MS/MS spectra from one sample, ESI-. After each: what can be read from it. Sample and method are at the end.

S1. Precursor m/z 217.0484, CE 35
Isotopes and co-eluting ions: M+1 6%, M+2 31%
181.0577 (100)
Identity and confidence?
Best ion formula, uncertain: C6H14ClO6-. Another ion of the same compound would help confirm this. Much of the strong signal is not assigned to this ion. Retention 739 s.

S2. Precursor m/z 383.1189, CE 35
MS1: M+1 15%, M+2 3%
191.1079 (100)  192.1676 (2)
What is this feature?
Tentatively Quinic acid, O=C(O)C1(O)CC(O)C(O)C(O)C1 or a related isomer (C7H12O6, [2M-H]-). Another ion of the same compound would help confirm this. Retention 816 s.
Peak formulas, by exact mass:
191.1079 C12H15O2-

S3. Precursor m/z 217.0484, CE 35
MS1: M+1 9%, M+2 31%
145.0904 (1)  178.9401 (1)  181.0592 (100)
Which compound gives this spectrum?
Best ion formula, uncertain: C6H14ClO6-. Another ion of the same compound would help confirm this. Much of the strong signal is not assigned to this ion. Retention 736 s.

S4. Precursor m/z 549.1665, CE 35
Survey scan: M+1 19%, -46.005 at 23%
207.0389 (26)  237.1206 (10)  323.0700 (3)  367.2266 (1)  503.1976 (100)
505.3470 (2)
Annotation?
Best ion formula, uncertain: C19H33O18-. This scan alone may not settle the call. Much of the strong signal is not assigned to this ion. Retention 775 s.

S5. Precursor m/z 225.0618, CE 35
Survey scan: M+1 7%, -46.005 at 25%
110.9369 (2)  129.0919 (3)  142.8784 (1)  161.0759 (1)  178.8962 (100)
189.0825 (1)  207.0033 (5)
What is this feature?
Best ion formula, uncertain: C7H13O8-. Much of the strong signal is not assigned to this ion. Retention 730 s.

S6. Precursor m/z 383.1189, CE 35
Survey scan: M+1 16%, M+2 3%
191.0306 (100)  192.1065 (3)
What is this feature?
Best ion formula, uncertain: C14H23O12-. Another ion of the same compound would help confirm this. Much of the strong signal is not assigned to this ion. Retention 821 s.

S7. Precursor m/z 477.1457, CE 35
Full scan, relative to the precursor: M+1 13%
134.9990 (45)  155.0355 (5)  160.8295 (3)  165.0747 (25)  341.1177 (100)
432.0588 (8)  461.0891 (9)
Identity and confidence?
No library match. Ranked ion formulas (unconfirmed): C24H24F3N2O3S- (76% of fragment height). The first would be C24H25F3N2O3S as [M-H]-. Under C24H24F3N2O3S-: fragment formulas: 341.1177 C21H19F2S-, 155.0355 C5H9F2OS-. Retention 781 s.

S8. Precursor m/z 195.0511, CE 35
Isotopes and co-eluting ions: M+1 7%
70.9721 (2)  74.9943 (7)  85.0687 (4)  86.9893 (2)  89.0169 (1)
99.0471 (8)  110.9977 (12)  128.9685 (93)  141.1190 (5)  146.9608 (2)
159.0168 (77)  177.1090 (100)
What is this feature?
Best ion formula, uncertain: C6H11O7-. This scan alone may not settle the call. Much of the strong signal is not assigned to this ion. Retention 729 s.

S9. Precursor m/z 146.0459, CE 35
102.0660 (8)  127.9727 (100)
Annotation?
Best ion formula, uncertain: C5H8NO4-. This scan alone may not settle the call. Much of the strong signal is not assigned to this ion. Retention 729 s.

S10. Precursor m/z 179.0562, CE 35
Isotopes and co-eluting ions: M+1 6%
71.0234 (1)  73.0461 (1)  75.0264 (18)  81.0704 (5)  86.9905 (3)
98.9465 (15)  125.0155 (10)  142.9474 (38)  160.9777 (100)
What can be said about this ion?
Best ion formula, uncertain: C6H11O6-. This scan alone may not settle the call. Much of the strong signal is not assigned to this ion. Retention 831 s.

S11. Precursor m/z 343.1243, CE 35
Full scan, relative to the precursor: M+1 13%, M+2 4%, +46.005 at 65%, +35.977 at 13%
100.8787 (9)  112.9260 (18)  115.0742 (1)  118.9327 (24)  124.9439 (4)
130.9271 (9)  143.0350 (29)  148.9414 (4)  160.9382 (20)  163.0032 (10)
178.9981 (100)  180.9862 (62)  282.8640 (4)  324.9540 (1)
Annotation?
Best ion formula, uncertain: C12H23O11-. Retention 751 s.
Peak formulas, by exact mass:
143.0350 C6H7O4-

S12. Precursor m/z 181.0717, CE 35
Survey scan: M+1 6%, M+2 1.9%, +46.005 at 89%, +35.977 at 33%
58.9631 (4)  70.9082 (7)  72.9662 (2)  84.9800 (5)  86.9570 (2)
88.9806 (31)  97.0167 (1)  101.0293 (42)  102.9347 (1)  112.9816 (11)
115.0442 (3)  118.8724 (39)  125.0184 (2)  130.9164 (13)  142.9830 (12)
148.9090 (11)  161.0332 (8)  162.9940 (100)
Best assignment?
Best ion formula, uncertain: C6H13O6-. Much of the strong signal is not assigned to this ion. Retention 742 s.

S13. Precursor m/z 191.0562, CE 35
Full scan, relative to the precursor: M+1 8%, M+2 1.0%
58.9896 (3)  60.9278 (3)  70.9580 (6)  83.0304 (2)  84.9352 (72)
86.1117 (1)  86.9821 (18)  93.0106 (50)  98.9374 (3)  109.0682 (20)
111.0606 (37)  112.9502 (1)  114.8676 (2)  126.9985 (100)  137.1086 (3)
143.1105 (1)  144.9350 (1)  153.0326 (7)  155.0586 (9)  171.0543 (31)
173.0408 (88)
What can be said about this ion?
Ion C7H11O6-, likely [M-H]- of C7H12O6; structure open. Much of the strong signal is not assigned to this ion. Retention 833 s.

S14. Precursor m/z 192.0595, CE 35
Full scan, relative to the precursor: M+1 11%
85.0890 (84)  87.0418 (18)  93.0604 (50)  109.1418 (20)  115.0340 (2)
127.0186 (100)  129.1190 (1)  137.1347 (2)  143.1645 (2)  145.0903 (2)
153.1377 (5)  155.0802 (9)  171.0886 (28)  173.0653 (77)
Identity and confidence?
Best ion formula, uncertain: C7H11O6-. What was isolated is the M+1 isotope of that ion. Retention 824 s.

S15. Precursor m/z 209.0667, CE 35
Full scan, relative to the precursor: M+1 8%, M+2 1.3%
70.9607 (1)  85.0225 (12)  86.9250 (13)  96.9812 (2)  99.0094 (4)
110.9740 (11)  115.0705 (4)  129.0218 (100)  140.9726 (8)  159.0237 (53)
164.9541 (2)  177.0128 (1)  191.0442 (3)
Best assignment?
Best ion formula, uncertain: C7H13O7-. This scan alone may not settle the call. Much of the strong signal is not assigned to this ion. Retention 840 s.

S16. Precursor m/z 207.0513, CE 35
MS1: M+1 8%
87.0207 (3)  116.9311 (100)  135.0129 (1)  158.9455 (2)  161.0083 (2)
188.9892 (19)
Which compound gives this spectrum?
Best ion formula, uncertain: C7H11O7-. This scan alone may not settle the call. Much of the strong signal is not assigned to this ion. Retention 776 s.

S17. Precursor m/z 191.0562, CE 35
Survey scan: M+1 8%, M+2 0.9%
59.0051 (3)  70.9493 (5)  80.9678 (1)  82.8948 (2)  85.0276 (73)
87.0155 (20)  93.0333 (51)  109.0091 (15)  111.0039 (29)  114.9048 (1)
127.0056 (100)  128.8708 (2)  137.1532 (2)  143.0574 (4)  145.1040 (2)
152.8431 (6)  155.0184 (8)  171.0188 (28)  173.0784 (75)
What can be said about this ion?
Best ion formula, uncertain: C7H11O6-. Much of the strong signal is not assigned to this ion. Retention 812 s.

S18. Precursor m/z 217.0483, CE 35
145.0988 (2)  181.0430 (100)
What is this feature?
Best ion formula, uncertain: C6H14ClO6-. Another ion of the same compound would help confirm this. Much of the strong signal is not assigned to this ion. Retention 742 s.

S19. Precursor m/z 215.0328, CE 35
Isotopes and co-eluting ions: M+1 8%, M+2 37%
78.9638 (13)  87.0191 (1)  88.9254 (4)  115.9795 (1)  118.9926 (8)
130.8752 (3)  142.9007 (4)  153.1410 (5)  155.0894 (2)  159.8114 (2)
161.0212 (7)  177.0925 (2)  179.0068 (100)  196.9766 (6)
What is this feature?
Best ion formula, uncertain: C5H12O7P-. Much of the strong signal is not assigned to this ion. Retention 733 s.

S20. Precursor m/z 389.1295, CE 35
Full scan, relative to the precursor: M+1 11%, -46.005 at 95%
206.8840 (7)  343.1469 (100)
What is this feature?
Best ion formula, uncertain: C13H25O13-. Another ion of the same compound would help confirm this. Much of the strong signal is not assigned to this ion. Retention 743 s.

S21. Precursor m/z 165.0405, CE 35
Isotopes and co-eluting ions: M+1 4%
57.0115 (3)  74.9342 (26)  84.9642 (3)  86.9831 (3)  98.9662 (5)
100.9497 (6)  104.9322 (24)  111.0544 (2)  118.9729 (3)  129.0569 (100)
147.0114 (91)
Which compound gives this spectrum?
Best ion formula, uncertain: C5H9O6-. Much of the strong signal is not assigned to this ion. Retention 752 s.

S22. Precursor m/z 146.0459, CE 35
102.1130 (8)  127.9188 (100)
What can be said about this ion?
Best ion formula, uncertain: C5H8NO4-. This scan alone may not settle the call. Much of the strong signal is not assigned to this ion. Retention 726 s.

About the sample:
Listed for the study as a whole: Petroselinum crispum, blank sample
Mass spectrometer: LTQ-FT (Thermo Fisher Scientific)
Sample metadata: treatment: greenhouse grown; organism: Petroselinum crispum; cultivar: Paramount; tissue: shoot
Title: LC-MS analysis of parsley
